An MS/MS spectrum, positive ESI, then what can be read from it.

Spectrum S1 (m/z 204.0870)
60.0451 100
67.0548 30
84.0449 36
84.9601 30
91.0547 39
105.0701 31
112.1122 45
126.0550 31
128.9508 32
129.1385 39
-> Best ion formula, uncertain: C8H14NO5+. Confidence 0.71. It comes off at 396 s.
Candidates for C8H15NO6 [M+H-H2O]+, with the chance of each: 0.06 N-acetylglucosamine, CC(=O)NC1C(O)OC(CO)C(O)C1O; 0.04 N-Acetyl-glucopyranosylamine, CC(=O)NC1OC(CO)C(O)C(O)C1O; 0.90 something else

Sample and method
Organism: Mus musculus
Acquired on: Q Exactive Plus
Time: 10 days of treatment
Health: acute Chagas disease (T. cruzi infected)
Treatment: carnitine
Material: large intestine tissue
Intestine segment position: C
Study: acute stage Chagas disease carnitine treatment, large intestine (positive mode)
